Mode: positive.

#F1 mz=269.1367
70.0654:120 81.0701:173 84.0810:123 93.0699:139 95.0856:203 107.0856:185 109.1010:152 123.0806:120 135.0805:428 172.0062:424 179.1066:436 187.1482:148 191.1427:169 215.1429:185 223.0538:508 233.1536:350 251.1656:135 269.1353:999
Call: Low-mass fragments fit 109.1010 C8H13+, 107.0856 C8H11+, 95.0856 C7H11+, 93.0699 C7H9+, 84.0810 C5H10N+, 81.0701 C6H9+, 70.0654 C4H8N+. Possible markers: 84.0810 (lysine or pipecolate immonium), 70.0654 (proline immonium). No confident formula. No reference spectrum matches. Observed at 2.5 min.

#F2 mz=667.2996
70.0655:236[C4H8N+] 84.0809:86[C5H10N+] 86.0965:129[C5H12N+] 116.0705:125[C5H10NO2+] 120.0808:76[C8H10N+] 124.0755:273[C7H10NO+] 136.0758:154[C8H10NO+] 140.0706:498[C7H10NO2+] 142.0864:999[C7H12NO2+] 164.0708:460[C9H10NO2+] 174.0555:180[C10H8NO2+] 182.0813:581[C9H12NO3+] 204.0654:393[C11H10NO3+] 206.0807:174[C11H12NO3+] 313.1172:351[C17H17N2O4+] 323.1591:93[C16H23N2O5+] 331.1299:81[C17H19N2O5+] 345.1454:156[C18H21N2O5+]
Call: Ion formula probably C34H43N4O10+. This scan alone may not settle the call. Observed at 2.4 min.

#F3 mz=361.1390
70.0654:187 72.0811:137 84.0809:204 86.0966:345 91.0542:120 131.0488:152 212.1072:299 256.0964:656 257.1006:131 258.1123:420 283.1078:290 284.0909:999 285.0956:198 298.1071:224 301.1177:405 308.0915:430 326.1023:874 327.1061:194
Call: Precursor loses H2O + NH3 to 326.1023, C2H4O2 to 301.1177. Low-mass fragments fit 91.0542 C7H7+, 86.0966 C5H12N+, 84.0809 C5H10N+, 72.0811 C4H10N+, 70.0654 C4H8N+. Possible markers: 86.0966 (leucine or isoleucine immonium), 84.0809 (lysine or pipecolate immonium), 70.0654 (proline immonium). Candidate ion formulas, none certain: C18H21N2O6+, score 0.46. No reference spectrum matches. Observed at 2.5 min.

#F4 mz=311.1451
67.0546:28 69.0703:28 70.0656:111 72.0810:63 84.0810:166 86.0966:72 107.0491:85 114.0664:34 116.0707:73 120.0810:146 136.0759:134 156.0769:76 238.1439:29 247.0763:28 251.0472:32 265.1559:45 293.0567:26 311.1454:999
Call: Low-mass fragments fit 116.0707 C5H10NO2+, 86.0966 C5H12N+, 84.0810 C5H10N+, 72.0810 C4H10N+, 70.0656 C4H8N+, 69.0703 C5H9+, 67.0546 C5H7+. Possible markers: 86.0966 (leucine or isoleucine immonium), 84.0810 (lysine or pipecolate immonium), 70.0656 (proline immonium). No confident formula. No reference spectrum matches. Observed at 2.5 min.

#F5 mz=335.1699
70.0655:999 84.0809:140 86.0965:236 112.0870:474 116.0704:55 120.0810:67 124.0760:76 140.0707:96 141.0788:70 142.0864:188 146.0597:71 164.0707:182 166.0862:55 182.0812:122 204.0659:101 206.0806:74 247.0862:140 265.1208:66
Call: Low-mass fragments fit 124.0760 C7H10NO+, 120.0810 C8H10N+, 116.0704 C5H10NO2+, 86.0965 C5H12N+, 84.0809 C5H10N+, 70.0655 C4H8N+. Possible markers: 86.0965 (leucine or isoleucine immonium), 70.0655 (proline immonium). No confident formula. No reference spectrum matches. Observed at 2.4 min.

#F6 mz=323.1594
124.0757:213[C7H10NO+] 136.0757:86[C8H10NO+] 164.0707:999[C9H10NO2+] 165.0742:98 182.0813:828[C9H12NO3+] 183.0847:91
Call: Ion formula probably C16H23N2O5+. Observed at 2.4 min.

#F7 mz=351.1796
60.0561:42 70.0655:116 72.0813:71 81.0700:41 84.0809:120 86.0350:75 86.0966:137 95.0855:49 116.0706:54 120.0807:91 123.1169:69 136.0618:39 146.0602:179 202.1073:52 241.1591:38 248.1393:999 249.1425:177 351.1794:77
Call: Low-mass fragments fit 123.1169 C9H15+, 120.0807 C8H10N+, 116.0706 C5H10NO2+, 86.0966 C5H12N+, 84.0809 C5H10N+, 72.0813 C4H10N+, 70.0655 C4H8N+. No confident formula. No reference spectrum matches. Observed at 2.4 min.

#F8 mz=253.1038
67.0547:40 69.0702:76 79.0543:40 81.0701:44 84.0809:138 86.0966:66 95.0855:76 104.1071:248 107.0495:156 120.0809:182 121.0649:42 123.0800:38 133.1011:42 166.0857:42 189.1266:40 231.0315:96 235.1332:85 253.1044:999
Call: Low-mass fragments fit 95.0855 C7H11+, 81.0701 C6H9+, 79.0543 C6H7+, 69.0702 C5H9+, 67.0547 C5H7+. Candidate ion formulas, none certain: C8H17N2O7+, score 0.41; C9H21N2O2S2+, score 0.12. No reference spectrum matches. Observed at 2.5 min.

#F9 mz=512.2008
70.0655:292[C4H8N+] 72.0811:92[C4H10N+] 84.0809:145[C5H10N+] 86.0966:233[C5H12N+] 116.0708:123[C5H10NO2+] 140.0706:308[C7H10NO2+] 148.0758:305[C9H10NO+] 152.0704:83[C8H10NO2+] 239.1177:93[C15H15N2O+] 261.1231:98[C14H17N2O3+] 267.1131:133[C16H15N2O2+] 287.1388:477[C16H19N2O3+] 299.1385:313[C17H19N2O3+] 309.1231:120[C18H17N2O3+] 327.1338:999[C18H19N2O4+] 328.1372:199 353.1138:276[C19H17N2O5+] 468.2118:172[C25H30N3O6+ (CO2 lost)]
Call: Ion formula probably C26H30N3O8+. Observed at 2.4 min.

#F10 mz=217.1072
55.0547:79[C4H7+] 83.0493:149[C5H7O+] 84.0808:45 85.0649:41[C5H9O+] 89.0597:139[C4H9O2+] 101.0598:147[C5H9O2+] 111.0441:598[C6H7O2+] 127.0754:40[C7H11O2+ (C3H6O3 lost)] 129.0545:193[C6H9O3+ (C4H8O2 lost)] 143.0729:45 144.0809:43 155.0703:999[C8H11O3+ (C2H6O2 lost)] 156.0731:85 173.0809:882[C8H13O4+ (C2H4O lost)] 174.0842:93 184.1331:79 199.0961:88[C10H15O4+ (H2O lost)] 217.1072:638[C10H17O5+ (precursor)]
Call: Tentatively Lactone G (AA-DEG), O=C1CCCCC(=O)OCCOCCO1 (C10H16O5, [M+H]+). Observed at 2.4 min.
Chance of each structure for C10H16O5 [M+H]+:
Lactone G (AA-DEG), O=C1CCCCC(=O)OCCOCCO1 0.62
none of these 0.38

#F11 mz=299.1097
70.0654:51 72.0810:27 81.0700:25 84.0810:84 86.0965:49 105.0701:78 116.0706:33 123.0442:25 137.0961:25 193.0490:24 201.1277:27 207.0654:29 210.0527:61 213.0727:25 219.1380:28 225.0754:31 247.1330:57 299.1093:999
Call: Low-mass fragments fit 116.0706 C5H10NO2+, 105.0701 C8H9+, 86.0965 C5H12N+, 84.0810 C5H10N+, 81.0700 C6H9+, 72.0810 C4H10N+, 70.0654 C4H8N+. Possible markers: 86.0965 (leucine or isoleucine immonium), 84.0810 (lysine or pipecolate immonium), 70.0654 (proline immonium). No confident formula. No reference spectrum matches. Observed at 2.4 min.

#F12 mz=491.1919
60.0450:44[C2H6NO+] 70.0655:621[C4H8N+] 72.0811:312[C4H10N+] 84.0446:165[C4H6NO+] 84.0810:345[C5H10N+] 86.0966:483[C5H12N+] 89.0598:47 110.0715:159[C5H8N3+] 114.0663:62[C4H8N3O+] 116.0707:347[C5H10NO2+] 120.0809:178[C8H10N+] 129.1024:63[C6H13N2O+] 130.0498:108[C5H8NO3+] 130.0864:121[C6H12NO2+] 136.0757:181[C8H10NO+] 148.0603:53[C5H10NO4+] 257.0896:999 258.0935:119
Call: Ion formula probably C24H28N4NaO6+. Observed at 2.5 min.

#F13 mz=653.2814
70.0655:375[C4H8N+] 84.0809:181[C5H10N+] 86.0964:244[C5H12N+] 116.0705:237[C5H10NO2+] 140.0705:442[C7H10NO2+] 142.0862:198[C7H12NO2+] 148.0755:398[C9H10NO+] 164.0705:527[C9H10NO2+] 166.0860:244[C9H12NO2+] 287.1381:476[C16H19N2O3+] 305.1496:268[C16H21N2O4+] 311.1382:999[C18H19N2O3+] 312.1436:361 327.1337:442[C18H19N2O4+] 337.1175:273[C19H17N2O4+] 338.1257:162[C19H18N2O4+•] 452.2177:997[C25H30N3O5+] 468.2142:302
Call: Ion formula probably C33H41N4O10+. Observed at 2.4 min.

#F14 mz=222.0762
56.9653:85 58.0656:181[C3H8N+] 91.0544:51[C7H7+] 119.0491:195[C8H7O+] 135.0440:47[C8H7O2+ (C3H5NO2 lost)] 150.0915:47[C9H12NO+ (C2O3 lost)] 157.0172:50 162.0550:999[C9H8NO2+ (C2H4O2 lost)] 163.0387:67[C9H7O3+ (C2H5NO lost)] 163.0585:124 175.0278:325 176.9807:35 178.1228:163 190.0498:84[C10H8NO3+ (CH4O lost)] 193.0381:106[C9H7NO4+•] 199.0658:62 199.9964:36 222.0766:40[C11H12NO4+ (precursor)]
Call: Ion formula probably C11H12NO4+. Observed at 2.4 min.

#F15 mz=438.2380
70.0655:347[C4H8N+] 72.0811:328[C4H10N+] 84.0809:295[C5H10N+] 86.0965:419[C5H12N+] 110.0712:142[C5H8N3+] 116.0706:343[C5H10NO2+] 120.0806:174[C8H10N+] 147.0440:279[C9H7O2+] 204.1020:302[C12H14NO2+] 251.0698:385[C16H11O3+] 292.2012:271[C16H26N3O2+] 293.2008:133[C20H25N2+] 295.0957:140[C18H15O4+] 311.2072:219 324.1584:123[C20H22NO3+] 350.1386:548[C21H20NO4+ (C4H12N2 lost)] 351.1399:159 438.2379:999[C25H32N3O4+ (precursor)]
Call: C25H32N3O4+; most likely C25H31N3O4 as [M+H]+. No structure assigned. This scan alone may not settle the call. Observed at 2.4 min.
Chance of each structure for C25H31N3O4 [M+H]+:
Lunarine, O=C1CCC23C=CC(=O)NCCCCNCCCNC(=O)C=Cc4ccc(c2c4)OC3C1 0.15
Dicoumaroyl Spermidine, O=C(C=Cc1ccc(O)cc1)NCCCCNCCCNC(=O)C=Cc1ccc(O)cc1 0.12
O=C1CCC23C=CC(=O)NCCCNCCCCNC(=O)C=Cc4ccc(c2c4)OC3C1 0.03
none of these 0.70

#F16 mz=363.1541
57.0704:42[C4H9+] 70.0654:73[C4H8N+] 72.0810:44[C4H10N+] 84.0810:65[C5H10N+] 86.0966:61[C5H12N+] 120.0810:75[C8H10N+] 124.0757:57[C7H10NO+] 136.0756:64[C8H10NO+] 152.0706:444[C8H10NO2+] 166.0864:494[C9H12NO2+] 167.0903:43 194.0812:999[C10H12NO3+] 195.0850:130 275.1389:102[C15H19N2O3+ (C3H4O3 lost)] 303.1331:93[C16H19N2O4+ (C2H4O2 lost)] 317.1502:68[C17H21N2O4+ (CH2O2 lost)] 345.1455:106[C18H21N2O5+ (H2O lost)] 363.1503:115
Call: Ion formula probably C18H23N2O6+. Observed at 2.4 min.

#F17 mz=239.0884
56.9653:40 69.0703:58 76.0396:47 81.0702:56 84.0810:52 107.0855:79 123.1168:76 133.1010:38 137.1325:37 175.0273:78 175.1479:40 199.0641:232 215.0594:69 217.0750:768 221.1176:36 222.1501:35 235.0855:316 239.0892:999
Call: Composition C10H16NaO5+; not identified further. This scan alone may not settle the call. Observed at 2.4 min.

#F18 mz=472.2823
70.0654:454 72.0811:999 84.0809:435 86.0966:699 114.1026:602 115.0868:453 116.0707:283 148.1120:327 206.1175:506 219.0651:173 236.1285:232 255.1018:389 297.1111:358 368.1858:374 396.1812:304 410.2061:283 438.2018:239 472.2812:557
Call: Low-mass fragments fit 148.1120 C10H14N+, 116.0707 C5H10NO2+, 115.0868 C5H11N2O+, 86.0966 C5H12N+, 84.0809 C5H10N+, 72.0811 C4H10N+, 70.0654 C4H8N+. Possible markers: 86.0966 (leucine or isoleucine immonium), 84.0809 (lysine or pipecolate immonium), 70.0654 (proline immonium). No confident formula. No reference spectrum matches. Observed at 2.4 min.

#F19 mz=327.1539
70.0655:192[C4H8N+] 86.0965:122[C5H12N+] 162.0223:108 165.0747:101[C6H13O5+] 178.1226:248[C11H16NO+] 197.0631:157 222.1126:520[C12H16NO3+] 224.1283:391[C12H18NO3+] 229.1544:120[C11H21N2O3+ (C4H2O3 lost)] 249.1235:231[C13H17N2O3+ (C2H6O3 lost)] 250.1072:999[C13H16NO4+ (C2H7NO2 lost)] 251.1108:182 262.1434:133 264.1227:249[C14H18NO4+ (CH5NO2 lost)] 267.1337:462[C13H19N2O4+ (C2H4O2 lost)] 274.1071:364[C15H16NO4+ (2 H2O + NH3 lost)] 292.1174:905[C15H18NO5+ (H2O + NH3 lost)] 293.1210:160
Call: Ion formula probably C15H23N2O6+. Observed at 2.4 min.

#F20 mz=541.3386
70.0655:89[C4H8N+] 72.0811:71[C4H10N+] 84.0809:75[C5H10N+] 86.0966:79[C5H12N+] 100.0757:999[C5H10NO+] 101.0789:53 107.0492:60[C7H7O+] 112.1123:61[C7H14N+] 116.0702:49[C5H10NO2+] 120.0807:39 171.1492:315[C9H19N2O+] 205.1328:59[C12H17N2O+] 206.1176:448[C12H16NO2+] 207.1217:49 220.1324:45[C13H18NO2+] 257.0896:78[C9H13N4O5+] 277.1909:120[C16H25N2O2+] 541.3387:614[C30H45N4O5+ (precursor)]
Call: C30H45N4O5+; most likely C30H44N4O5 as [M+H]+. No structure assigned. Class: Phenols. Observed at 2.4 min.
Chance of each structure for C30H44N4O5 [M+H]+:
CC(=O)NCCCNCCCCN(CCCNC(=O)CCc1ccc(O)cc1)C(=O)CCc1ccc(O)cc1 (in silico) 0.20
none of these 0.80

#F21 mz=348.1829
70.0654:276[C4H8N+] 71.0494:192[C4H7O+] 72.0812:219[C4H10N+] 84.0807:410[C5H10N+] 86.0963:251[C5H12N+] 95.0856:236[C7H11+] 107.0854:282[C8H11+] 125.0962:198[C8H13O+] 126.0218:260[C2H8NO3S+] 130.0862:242[C6H12NO2+] 133.1011:196[C10H13+] 137.0596:225[C8H9O2+] 137.0962:334[C9H13O+] 151.0391:591[C8H7O3+] 205.1591:303[C14H21O+] 207.0652:659 223.1697:999[C14H23O2+] 348.1845:449[C16H30NO5S+ (precursor)]
Call: C16H30NO5S+; most likely C16H29NO5S as [M+H]+. No structure assigned. Observed at 2.5 min.

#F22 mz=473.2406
70.0655:271[C4H8N+] 72.0811:309[C4H10N+] 84.0809:212[C5H10N+] 86.0966:406[C5H12N+] 114.1026:224[C5H12N3+] 115.0866:203[C5H11N2O+] 116.0706:150[C5H10NO2+] 120.0809:171[C8H10N+] 129.1021:116[C6H13N2O+] 206.1167:91[C12H16NO2+] 255.1018:145[C16H15O3+] 257.0900:95[C11H15NO6+•] 297.1112:127[C18H17O4+] 368.1852:117[C22H26NO4+] 396.1798:102[C23H26NO5+ (CH7N3O lost)] 410.2068:83[C23H28N3O4+ (CH5NO2 lost)] 438.2002:126[C24H28N3O5+ (H2O + NH3 lost)] 473.2393:999[C24H33N4O6+ (precursor)]
Call: Ion formula probably C24H33N4O6+. This scan alone may not settle the call. Observed at 2.5 min.

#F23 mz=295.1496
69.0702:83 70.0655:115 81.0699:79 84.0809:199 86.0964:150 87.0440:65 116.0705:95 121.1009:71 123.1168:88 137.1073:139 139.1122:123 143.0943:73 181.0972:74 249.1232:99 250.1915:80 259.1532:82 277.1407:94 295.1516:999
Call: Candidate ion formulas, none certain: C11H23N2O7+, score 0.69. If right, neutral C11H22N2O7, [M+H]+. Under C11H23N2O7+: main product ions: 277.1407 C11H21N2O6+, 181.0972 C9H13N2O2+, 139.1122 C9H15O+, 137.1073 C8H13N2+, 123.1168 C9H15+, 116.0705 C5H10NO2+, 87.0440 C4H7O2+, 86.0964 C5H12N+, 84.0809 C5H10N+, 81.0699 C6H9+, 70.0655 C4H8N+, 69.0702 C5H9+. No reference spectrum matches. Observed at 2.4 min.

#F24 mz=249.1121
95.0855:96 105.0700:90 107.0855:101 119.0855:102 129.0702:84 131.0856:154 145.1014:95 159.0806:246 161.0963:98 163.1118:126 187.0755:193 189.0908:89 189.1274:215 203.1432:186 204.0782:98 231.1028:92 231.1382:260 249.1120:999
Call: Precursor loses H2O to 231.1028, C2H4O2 to 189.0908, C3H2O3 to 163.1118. Low-mass fragments fit 145.1014 C11H13+, 131.0856 C10H11+, 129.0702 C10H9+, 119.0855 C9H11+, 107.0855 C8H11+, 105.0700 C8H9+, 95.0855 C7H11+. No confident formula. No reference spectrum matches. Observed at 2.5 min.

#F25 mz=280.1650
70.0654:31 81.0701:25 84.0810:61[C5H10N+] 93.0699:30 107.0490:32 120.0807:31 121.1011:61 163.1117:29 191.0820:93[C10H11N2O2+ (C4H11NO lost)] 217.0976:205[C12H13N2O2+ (C2H9NO lost)] 218.1004:31 227.1263:43 234.1237:86[C12H16N3O2+ (C2H6O lost)] 235.1078:999[C12H15N2O3+ (C2H7N lost)] 236.1109:172 245.1375:183 246.1416:34 263.1644:26
Call: Ion formula probably C14H22N3O3+. Observed at 2.5 min.

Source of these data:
Organism or sample type: Mus musculus
Instrument: Q Exactive
Study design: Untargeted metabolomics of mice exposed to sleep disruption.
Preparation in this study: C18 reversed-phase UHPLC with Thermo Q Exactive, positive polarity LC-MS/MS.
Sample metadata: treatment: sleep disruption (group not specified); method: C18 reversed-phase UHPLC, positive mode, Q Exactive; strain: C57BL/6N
Dataset: ONR MouseStudy
